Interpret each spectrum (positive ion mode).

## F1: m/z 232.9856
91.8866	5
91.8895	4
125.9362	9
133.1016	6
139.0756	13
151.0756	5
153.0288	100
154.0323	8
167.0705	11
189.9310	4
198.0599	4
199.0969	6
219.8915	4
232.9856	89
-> Losses from the precursor: SO3 to 153.0288. Retention 135 s.

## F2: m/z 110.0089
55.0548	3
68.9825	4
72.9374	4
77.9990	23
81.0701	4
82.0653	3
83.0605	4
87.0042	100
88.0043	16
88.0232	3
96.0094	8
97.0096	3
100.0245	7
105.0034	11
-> Probably not a sample metabolite as such: magnesium adduct ion, MgC3H4NO2+. Retention 127 s.

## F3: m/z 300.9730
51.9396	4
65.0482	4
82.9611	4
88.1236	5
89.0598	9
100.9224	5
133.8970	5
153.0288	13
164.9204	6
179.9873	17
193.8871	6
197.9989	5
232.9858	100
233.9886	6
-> Reads as inorganic or metal-containing ion. Retention 138 s.

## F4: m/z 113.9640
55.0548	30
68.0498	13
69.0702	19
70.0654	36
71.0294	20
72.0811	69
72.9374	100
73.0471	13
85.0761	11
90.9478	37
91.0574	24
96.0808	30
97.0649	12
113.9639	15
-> Probably not a sample metabolite as such: iron adduct ion, FeC2H4NO+. A better scan would help confirm this. Retention 126 s.

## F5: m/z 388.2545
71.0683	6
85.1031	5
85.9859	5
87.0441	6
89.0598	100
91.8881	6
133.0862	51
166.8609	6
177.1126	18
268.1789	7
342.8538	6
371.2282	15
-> [M+NH4]+ of C16H34O9, probably Octaethylene glycol, OCCOCCOCCOCCOCCOCCOCCOCCO. Likely class: Organooxygen compounds. Retention 139 s.
Fragment ions: 371.2282 C16H35O9+ (loss of NH3) | 177.1126 C8H17O4+ from *CCOCCOCCOCCO | 133.0862 C6H13O3+ from *CCOCCOCCO | 89.0598 C4H9O2+ from *CCOCCO | 87.0441 C4H7O2+
Possible structures for C16H34O9 [M+NH4]+ (probability): 0.73 Octaethylene glycol, OCCOCCOCCOCCOCCOCCOCCOCCO | 0.27 none of these

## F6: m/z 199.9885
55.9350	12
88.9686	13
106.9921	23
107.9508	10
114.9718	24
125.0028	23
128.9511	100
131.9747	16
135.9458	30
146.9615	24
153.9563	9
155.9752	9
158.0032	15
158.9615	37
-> Reads as inorganic or metal-containing ion. Retention 133 s.

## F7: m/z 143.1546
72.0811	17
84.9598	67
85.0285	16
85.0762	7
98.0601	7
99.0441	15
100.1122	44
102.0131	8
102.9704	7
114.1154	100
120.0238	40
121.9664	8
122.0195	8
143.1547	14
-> C8H19N2+; most likely C8H18N2 as [M+H]+. No structure assigned. Retention 134 s.
Fragment ions: 143.1547 precursor | 100.1122 C6H14N+ (loss of C2H5N) | 85.0762 C4H9N2+ (loss of C4H10) | 72.0811 C4H10N+ (loss of C4H9N)

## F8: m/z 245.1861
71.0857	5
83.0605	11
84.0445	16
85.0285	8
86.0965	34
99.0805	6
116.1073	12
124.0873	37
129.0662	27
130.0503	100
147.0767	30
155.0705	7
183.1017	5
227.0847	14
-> Likely Leucylleucine, CC(C)CC(N)C(=O)NC(CC(C)C)C(=O)O or a close isomer (C12H24N2O3, [M+H]+). Likely class: Carboxylic acids and derivatives. A better scan would help confirm this. Retention 140 s.
Fragment ions: 147.0767 C5H11N2O3+ (loss of C7H14) | 130.0503 C5H8NO3+ | 129.0662 C5H9N2O2+ | 116.1073 C6H14NO+ | 99.0805 C6H11O+ | 86.0965 C5H12N+ | 85.0285 C4H5O2+ | 84.0445 C4H6NO+ | 83.0605 C4H7N2+ | 71.0857 C5H11+
Possible structures for C12H24N2O3 [M+H]+ (probability): 0.47 Leucylleucine, CC(C)CC(N)C(=O)NC(CC(C)C)C(=O)O | 0.04 H-Leu-Ile-OH, CCC(C)C(NC(=O)C(N)CC(C)C)C(=O)O | 0.04 H-Ile-Leu-OH, CCC(C)C(N)C(=O)NC(CC(C)C)C(=O)O | 0.03 Isoleucylisoleucine, CCC(C)C(N)C(=O)NC(C(=O)O)C(C)CC | 0.42 none of these

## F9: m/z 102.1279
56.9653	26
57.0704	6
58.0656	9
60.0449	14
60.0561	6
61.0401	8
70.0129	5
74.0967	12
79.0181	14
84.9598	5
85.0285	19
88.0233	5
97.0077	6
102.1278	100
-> C6H16N+; most likely C6H15N as [M+H]+. No structure assigned. Retention 127 s.

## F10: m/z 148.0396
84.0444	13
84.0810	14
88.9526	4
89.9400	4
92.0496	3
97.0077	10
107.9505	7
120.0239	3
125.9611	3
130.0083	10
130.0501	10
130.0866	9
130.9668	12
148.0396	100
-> Best ion formula, uncertain: C8H6NO2+. The call may need more than this one scan. Retention 130 s.

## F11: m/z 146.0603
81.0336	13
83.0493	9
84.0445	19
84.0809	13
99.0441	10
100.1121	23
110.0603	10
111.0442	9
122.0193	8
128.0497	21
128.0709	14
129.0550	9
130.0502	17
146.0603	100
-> Best ion formula, uncertain: C9H8NO+. Retention 133 s.

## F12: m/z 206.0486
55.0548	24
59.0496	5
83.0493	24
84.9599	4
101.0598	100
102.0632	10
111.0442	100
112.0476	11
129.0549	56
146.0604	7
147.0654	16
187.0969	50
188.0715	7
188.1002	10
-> Tentative formulas, best first: C7H12NO4S+ (61% of fragment height). Assuming C7H12NO4S+: assigned ions: 147.0654 C6H11O4+, 129.0549 C6H9O3+, 111.0442 C6H7O2+, 101.0598 C5H9O2+, 83.0493 C5H7O+, 59.0496 C3H7O+, 55.0548 C4H7+. Retention 135 s.

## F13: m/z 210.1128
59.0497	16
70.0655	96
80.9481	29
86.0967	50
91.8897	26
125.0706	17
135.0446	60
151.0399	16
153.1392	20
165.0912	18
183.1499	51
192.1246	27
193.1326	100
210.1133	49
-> C11H16NO3+; most likely C11H15NO3 as [M+H]+. No structure assigned. Retention 142 s.

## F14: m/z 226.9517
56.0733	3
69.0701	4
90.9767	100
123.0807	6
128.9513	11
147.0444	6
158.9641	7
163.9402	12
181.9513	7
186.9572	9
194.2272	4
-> Reads as inorganic or metal-containing ion. Retention 126 s.

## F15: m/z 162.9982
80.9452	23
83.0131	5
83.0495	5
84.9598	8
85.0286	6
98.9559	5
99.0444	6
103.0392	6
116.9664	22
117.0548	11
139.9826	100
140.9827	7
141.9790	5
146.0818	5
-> Reads as inorganic or metal-containing ion. A better scan would help confirm this. Retention 129 s.

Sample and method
Organism: Homo sapiens
Instrument: Q Exactive
Study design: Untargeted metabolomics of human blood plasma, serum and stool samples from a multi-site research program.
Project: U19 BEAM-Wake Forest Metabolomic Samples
Tags: Serum, Plasma, Fecal
